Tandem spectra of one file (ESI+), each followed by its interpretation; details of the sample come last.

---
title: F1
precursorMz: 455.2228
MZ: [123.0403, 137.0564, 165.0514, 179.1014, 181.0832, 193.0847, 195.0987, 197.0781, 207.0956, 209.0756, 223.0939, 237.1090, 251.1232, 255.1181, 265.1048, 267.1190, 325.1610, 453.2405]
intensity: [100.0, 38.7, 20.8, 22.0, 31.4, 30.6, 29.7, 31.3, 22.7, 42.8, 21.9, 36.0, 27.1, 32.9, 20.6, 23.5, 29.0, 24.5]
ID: C21H36NaO9+; most likely C21H36O9 as [M+Na]+. No structure assigned. A better scan would help confirm this. Confidence 0.71. Eluted at 12.0 min.
Fragment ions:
  m/z 165.0514 C7H10NaO3+
  m/z 251.1232 C12H20NaO4+
  m/z 265.1048 C12H18NaO5+ (C9H18O4 lost)

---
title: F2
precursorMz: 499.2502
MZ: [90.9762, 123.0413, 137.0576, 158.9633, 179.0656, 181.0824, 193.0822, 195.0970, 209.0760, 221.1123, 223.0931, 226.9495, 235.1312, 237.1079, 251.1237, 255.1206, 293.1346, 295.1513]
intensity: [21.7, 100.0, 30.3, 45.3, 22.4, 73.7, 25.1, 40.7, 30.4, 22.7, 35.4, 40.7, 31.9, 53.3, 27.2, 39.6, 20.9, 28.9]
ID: Tentative composition C23H40NaO10+. A better scan would help confirm this. Confidence 0.71. Eluted at 12.0 min.
Fragment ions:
  m/z 251.1237 C12H20NaO4+
  m/z 293.1346 C14H22NaO5+

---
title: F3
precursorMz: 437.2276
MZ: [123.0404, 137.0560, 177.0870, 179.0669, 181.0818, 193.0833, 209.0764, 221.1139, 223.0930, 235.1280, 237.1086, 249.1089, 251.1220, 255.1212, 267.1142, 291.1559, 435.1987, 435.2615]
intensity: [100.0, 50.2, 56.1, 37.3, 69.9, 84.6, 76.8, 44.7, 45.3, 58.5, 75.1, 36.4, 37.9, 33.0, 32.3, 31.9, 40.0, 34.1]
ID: Ranked ion formulas (unconfirmed): C22H33N2O7+ 0.10. Eluted at 12.1 min.

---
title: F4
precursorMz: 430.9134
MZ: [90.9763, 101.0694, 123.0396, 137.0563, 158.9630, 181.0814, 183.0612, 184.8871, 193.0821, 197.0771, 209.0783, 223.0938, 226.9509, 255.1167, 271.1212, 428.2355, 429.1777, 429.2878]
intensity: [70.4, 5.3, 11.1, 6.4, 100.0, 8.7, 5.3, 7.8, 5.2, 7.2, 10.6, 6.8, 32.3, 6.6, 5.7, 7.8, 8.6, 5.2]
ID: Reads as inorganic or metal-containing ion. Confidence 0.80. Eluted at 12.2 min.

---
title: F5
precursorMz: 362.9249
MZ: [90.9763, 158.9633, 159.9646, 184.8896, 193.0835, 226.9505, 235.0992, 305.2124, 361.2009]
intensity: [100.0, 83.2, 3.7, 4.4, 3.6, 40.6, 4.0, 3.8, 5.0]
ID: Likely salt cluster ion: C5H5O10Na6+. Confidence 0.94. Eluted at 12.2 min.

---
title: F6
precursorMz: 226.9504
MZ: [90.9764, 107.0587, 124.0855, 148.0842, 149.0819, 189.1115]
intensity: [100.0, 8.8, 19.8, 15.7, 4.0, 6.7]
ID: Likely salt cluster ion: C3HO4F3Na3+. A better scan would help confirm this. Confidence 0.95. Eluted at 12.2 min.

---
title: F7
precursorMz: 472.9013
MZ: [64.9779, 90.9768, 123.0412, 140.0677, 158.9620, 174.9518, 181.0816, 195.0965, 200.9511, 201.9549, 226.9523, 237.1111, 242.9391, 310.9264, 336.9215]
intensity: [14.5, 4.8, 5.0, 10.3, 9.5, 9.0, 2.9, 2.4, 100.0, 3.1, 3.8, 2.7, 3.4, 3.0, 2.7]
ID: Reads as inorganic or metal-containing ion. Confidence 0.80. Eluted at 12.2 min.

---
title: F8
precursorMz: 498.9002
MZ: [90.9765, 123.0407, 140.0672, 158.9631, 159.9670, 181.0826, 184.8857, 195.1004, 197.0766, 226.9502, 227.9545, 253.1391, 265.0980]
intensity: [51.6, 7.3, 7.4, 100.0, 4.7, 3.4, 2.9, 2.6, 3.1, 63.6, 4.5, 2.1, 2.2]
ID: Likely salt cluster ion: C7H3O10F6Na6+. Confidence 0.96. Eluted at 12.3 min.

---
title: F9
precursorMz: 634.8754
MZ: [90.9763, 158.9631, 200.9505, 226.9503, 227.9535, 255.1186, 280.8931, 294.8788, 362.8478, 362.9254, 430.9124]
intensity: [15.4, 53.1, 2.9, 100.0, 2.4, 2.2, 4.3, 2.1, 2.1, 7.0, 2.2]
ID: Reads as inorganic or metal-containing ion. Confidence 0.80. Eluted at 12.3 min.

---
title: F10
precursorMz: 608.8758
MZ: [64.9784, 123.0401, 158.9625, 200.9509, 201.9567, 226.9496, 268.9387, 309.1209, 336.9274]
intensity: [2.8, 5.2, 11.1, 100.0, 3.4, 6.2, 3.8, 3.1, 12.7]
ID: Reads as inorganic or metal-containing ion. Confidence 0.80. Eluted at 12.3 min.

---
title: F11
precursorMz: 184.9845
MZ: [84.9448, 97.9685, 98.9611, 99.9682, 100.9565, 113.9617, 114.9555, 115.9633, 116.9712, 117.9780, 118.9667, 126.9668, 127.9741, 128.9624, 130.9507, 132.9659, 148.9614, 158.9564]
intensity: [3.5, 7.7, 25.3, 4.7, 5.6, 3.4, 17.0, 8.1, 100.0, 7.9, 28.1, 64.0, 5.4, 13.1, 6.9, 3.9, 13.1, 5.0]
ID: Reads as inorganic or metal-containing ion. Confidence 0.80. Eluted at 12.3 min.

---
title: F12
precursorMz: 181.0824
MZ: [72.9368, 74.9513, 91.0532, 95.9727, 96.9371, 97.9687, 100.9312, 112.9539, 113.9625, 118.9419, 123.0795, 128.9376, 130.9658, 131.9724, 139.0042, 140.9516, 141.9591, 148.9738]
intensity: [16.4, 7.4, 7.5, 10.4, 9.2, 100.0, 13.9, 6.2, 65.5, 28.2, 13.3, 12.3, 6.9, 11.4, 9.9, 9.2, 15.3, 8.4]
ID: Reads as inorganic or metal-containing ion. Confidence 0.80. Eluted at 12.4 min.

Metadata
Organism or sample type: Mus musculus
Instrument: maXis
Preparation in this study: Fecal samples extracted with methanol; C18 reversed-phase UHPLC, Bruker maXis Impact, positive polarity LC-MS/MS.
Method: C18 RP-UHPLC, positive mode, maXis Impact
Material: feces
Extract: methanol
Dataset: SEED Mouse Fecal
